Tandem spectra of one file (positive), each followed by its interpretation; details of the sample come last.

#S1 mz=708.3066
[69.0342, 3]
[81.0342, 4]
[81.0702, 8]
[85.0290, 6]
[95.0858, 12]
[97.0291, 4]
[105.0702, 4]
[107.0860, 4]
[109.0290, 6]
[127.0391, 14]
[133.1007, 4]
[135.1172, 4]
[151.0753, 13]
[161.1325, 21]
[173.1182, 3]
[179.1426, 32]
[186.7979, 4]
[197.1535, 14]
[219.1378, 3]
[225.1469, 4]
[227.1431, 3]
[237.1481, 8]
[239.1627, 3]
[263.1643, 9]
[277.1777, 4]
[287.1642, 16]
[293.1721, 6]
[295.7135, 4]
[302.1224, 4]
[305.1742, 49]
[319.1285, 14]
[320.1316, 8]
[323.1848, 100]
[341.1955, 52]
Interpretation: Small ions: 161.1325 C12H17+, 127.0391 C6H7O3+, 109.0290 C6H5O2+, 95.0858 C7H11+, 85.0290 C4H5O2+, 81.0702 C6H9+. Tentative formulas, best first: C44H42N3O6+ (score 0.14, explains 94%). It comes off at 5.0 min.

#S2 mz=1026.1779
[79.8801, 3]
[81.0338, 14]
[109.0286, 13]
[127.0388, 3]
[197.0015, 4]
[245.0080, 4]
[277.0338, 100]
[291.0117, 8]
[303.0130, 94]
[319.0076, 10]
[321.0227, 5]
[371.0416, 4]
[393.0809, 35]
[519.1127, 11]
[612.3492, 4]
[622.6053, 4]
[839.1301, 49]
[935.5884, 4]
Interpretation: Best ion formula, uncertain: C45H40NO27+. Class: Tannins. It comes off at 5.0 min.
Peak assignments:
  839.1301 = C38H31O22+
  519.1127 = C24H23O13+
  393.0809 = C18H17O10+
  277.0338 = C13H9O7+
  109.0286 = C6H5O2+
  81.0338 = C5H5O+

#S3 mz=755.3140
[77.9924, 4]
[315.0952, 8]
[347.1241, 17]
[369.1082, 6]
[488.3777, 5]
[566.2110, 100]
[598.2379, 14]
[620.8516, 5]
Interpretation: Best ion formula, uncertain: C36H51O17+. Another ion of the same compound would help confirm this. Much of the strong signal is not assigned to this ion. It comes off at 5.0 min.

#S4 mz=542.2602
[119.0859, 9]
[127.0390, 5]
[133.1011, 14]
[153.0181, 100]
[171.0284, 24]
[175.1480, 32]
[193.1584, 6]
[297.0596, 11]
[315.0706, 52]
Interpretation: [M+NH4]+ of C26H36O11; a weak lead is CC1=CC(=O)CC(C)(C)C1CCC(C)OC1OC(COC(=O)c2cc(O)c(O)c(O)c2)C(O)C(O)C1O or something close to it. It comes off at 5.1 min.
Ranked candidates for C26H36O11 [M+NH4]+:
  CC1=CC(=O)CC(C)(C)C1CCC(C)OC1OC(COC(=O)c2cc(O)c(O)c(O)c2)C(O)C(O)C1O (28%)
  not listed (72%)
Peak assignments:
  315.0706 = C13H15O9+
  297.0596 = C13H13O8+
  193.1584 = C13H21O+
  175.1480 = C13H19+
  171.0284 = C7H7O5+
  153.0181 = C7H5O4+
  133.1011 = C10H13+
  127.0390 = C6H7O3+
  119.0859 = C9H11+

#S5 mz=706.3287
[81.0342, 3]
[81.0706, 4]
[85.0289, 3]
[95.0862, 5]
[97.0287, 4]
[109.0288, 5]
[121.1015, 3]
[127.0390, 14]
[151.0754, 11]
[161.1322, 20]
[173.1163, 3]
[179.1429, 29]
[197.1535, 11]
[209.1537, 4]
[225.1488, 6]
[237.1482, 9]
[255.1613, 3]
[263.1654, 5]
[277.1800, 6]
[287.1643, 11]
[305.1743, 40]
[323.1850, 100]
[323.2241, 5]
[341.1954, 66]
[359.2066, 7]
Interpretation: Best ion formula, uncertain: C32H52NO16+. This scan alone may not settle the call. It comes off at 5.1 min.
Peak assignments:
  359.2066 = C18H31O7+
  341.1954 = C18H29O6+
  323.1850 = C18H27O5+
  305.1743 = C18H25O4+
  287.1643 = C18H23O3+
  277.1800 = C17H25O3+
  237.1482 = C14H21O3+
  225.1488 = C13H21O3+
  197.1535 = C12H21O2+
  179.1429 = C12H19O+
  161.1322 = C12H17+
  151.0754 = C9H11O2+
  127.0390 = C6H7O3+
  109.0288 = C6H5O2+
  95.0862 = C7H11+

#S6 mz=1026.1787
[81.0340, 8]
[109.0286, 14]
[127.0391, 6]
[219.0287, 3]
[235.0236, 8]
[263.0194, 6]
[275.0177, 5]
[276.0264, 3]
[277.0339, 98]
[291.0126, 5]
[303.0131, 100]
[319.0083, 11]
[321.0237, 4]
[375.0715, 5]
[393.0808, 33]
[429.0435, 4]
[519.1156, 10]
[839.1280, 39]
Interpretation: Best ion formula, uncertain: C45H40NO27+. Class: Tannins. It comes off at 5.1 min.
Peak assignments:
  839.1280 = C38H31O22+
  393.0808 = C18H17O10+
  375.0715 = C18H15O9+
  291.0126 = C13H7O8+
  277.0339 = C13H9O7+
  275.0177 = C13H7O7+
  263.0194 = C12H7O7+
  235.0236 = C11H7O6+
  127.0391 = C6H7O3+
  109.0286 = C6H5O2+
  81.0340 = C5H5O+

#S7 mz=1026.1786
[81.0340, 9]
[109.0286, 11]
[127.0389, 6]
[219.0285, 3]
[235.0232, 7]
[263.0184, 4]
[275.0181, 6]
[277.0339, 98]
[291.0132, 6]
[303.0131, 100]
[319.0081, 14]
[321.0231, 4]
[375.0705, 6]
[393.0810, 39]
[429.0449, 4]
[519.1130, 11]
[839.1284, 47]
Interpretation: Best ion formula, uncertain: C45H40NO27+. It comes off at 5.2 min.
Peak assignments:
  839.1284 = C38H31O22+
  519.1130 = C24H23O13+
  429.0449 = C20H13O11+
  393.0810 = C18H17O10+
  375.0705 = C18H15O9+
  321.0231 = C14H9O9+
  291.0132 = C13H7O8+
  277.0339 = C13H9O7+
  275.0181 = C13H7O7+
  263.0184 = C12H7O7+
  235.0232 = C11H7O6+
  127.0389 = C6H7O3+
  109.0286 = C6H5O2+
  81.0340 = C5H5O+

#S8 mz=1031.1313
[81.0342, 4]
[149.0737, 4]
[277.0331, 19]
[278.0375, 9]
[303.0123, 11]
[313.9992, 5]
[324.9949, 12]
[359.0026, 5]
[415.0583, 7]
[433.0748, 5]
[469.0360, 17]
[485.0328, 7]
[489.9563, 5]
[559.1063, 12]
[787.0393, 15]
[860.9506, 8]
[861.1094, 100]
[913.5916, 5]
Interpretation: Best ion formula, uncertain: C45H36NaO27+. Another ion of the same compound would help confirm this. It comes off at 5.2 min.
Peak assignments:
  861.1094 = C38H30NaO22+
  485.0328 = C20H14NaO13+
  433.0748 = C18H18NaO11+
  303.0123 = C12H8NaO8+
  277.0331 = C11H10NaO7+
  81.0342 = C5H5O+

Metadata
Species: Pelargonium
Acquired on: Orbitrap Fusion
Study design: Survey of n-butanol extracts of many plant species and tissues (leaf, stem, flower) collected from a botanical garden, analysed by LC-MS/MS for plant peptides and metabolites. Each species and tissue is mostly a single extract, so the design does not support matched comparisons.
Setting: botanical garden, adult live plants
Material: flower
Data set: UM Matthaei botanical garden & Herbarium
Keywords: Plant peptides
Accession: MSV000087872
